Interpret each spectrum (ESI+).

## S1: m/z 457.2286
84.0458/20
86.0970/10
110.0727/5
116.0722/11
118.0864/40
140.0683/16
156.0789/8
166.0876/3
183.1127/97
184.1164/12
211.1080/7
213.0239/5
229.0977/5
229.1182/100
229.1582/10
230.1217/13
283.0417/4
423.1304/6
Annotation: Tentative composition C20H33N4O8+. Class: Carboxylic acids and derivatives. RT = 47 s.
Peak formulas, by exact mass: 229.1582 = C16H21O+ | 229.1182 = C10H17N2O4+ | 229.0977 = C13H13N2O2+ | 211.1080 = C10H15N2O3+ | 183.1127 = C9H15N2O2+ | 118.0864 = C5H12NO2+ | 86.0970 = C5H12N+

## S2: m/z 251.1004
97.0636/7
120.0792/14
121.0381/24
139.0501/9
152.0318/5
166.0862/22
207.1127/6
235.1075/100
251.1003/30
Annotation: The ion is C10H16N2NaO4+. Another ion of the same compound would help confirm this. RT = 48 s

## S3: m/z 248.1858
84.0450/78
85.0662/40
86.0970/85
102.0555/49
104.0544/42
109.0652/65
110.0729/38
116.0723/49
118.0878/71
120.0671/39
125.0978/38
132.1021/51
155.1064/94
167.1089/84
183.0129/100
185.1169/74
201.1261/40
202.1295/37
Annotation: Tentative composition C12H26NO4+. A better scan would help confirm this. RT = 50 s

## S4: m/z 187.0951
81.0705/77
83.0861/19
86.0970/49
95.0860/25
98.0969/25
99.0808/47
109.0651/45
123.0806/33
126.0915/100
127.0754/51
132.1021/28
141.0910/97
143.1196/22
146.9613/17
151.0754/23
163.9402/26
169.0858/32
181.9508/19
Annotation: Neutral losses: H2O to 169.0858, CH2O2 to 141.0910. Low-mass fragments fit 141.0910 C8H13O2+, 127.0754 C7H11O2+, 126.0915 C7H12NO+, 123.0806 C8H11O+, 109.0651 C7H9O+, 99.0808 C6H11O+, 95.0860 C7H11+, 83.0861 C6H11+, 81.0705 C6H9+. RT = 50 s

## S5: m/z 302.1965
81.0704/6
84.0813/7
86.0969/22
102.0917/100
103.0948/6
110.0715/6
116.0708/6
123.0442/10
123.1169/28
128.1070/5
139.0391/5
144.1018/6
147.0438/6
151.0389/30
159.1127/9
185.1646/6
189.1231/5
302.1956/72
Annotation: [M+H]+ of C15H27NO5; best candidate, uncertain: CC1(C)CC(OC(=O)CCC(=O)O)CC(C)(C)N1CCO. RT = 51 s.
Structure candidates for C15H27NO5 [M+H]+, most likely first: 0.69 CC1(C)CC(OC(=O)CCC(=O)O)CC(C)(C)N1CCO | 0.31 none of these
Peak formulas, by exact mass: 302.1956 = C15H28NO5+ precursor | 151.0389 = C8H7O3+ | 147.0438 = C9H7O2+ | 144.1018 = C7H14NO2+ | 139.0391 = C7H7O3+ | 128.1070 = C7H14NO+ | 123.1169 = C9H15+ | 123.0442 = C7H7O2+ | 116.0708 = C5H10NO2+ | 102.0917 = C5H12NO+ | 86.0969 = C5H12N+ | 84.0813 = C5H10N+ | 81.0704 = C6H9+

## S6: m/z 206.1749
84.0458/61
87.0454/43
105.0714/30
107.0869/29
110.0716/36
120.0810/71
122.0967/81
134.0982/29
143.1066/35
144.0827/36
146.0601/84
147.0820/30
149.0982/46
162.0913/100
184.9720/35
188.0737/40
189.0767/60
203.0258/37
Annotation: Tentative composition C10H24NO3+. A better scan would help confirm this. Some main peaks are unassigned, so the spectrum may be mixed. RT = 51 s

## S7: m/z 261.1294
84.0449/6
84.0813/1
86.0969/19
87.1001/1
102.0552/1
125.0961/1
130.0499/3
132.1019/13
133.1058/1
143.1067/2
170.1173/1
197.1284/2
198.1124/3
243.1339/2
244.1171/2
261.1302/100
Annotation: Low-mass fragments fit 125.0961 C8H13O+. RT = 52 s

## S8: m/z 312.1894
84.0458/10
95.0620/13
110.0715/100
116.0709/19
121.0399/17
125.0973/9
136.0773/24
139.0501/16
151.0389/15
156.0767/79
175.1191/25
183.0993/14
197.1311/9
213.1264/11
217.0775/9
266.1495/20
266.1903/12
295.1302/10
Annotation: Low-mass fragments fit 116.0709 C5H10NO2+. RT = 54 s

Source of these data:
Sample origin: Homo sapiens
MS platform: Q Exactive
Preparation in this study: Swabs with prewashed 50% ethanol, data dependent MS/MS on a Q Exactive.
Material: skin or object surface swab
Extract: 50% ethanol swab
Dataset: MS Group 4 Person 4.1 through 4.4
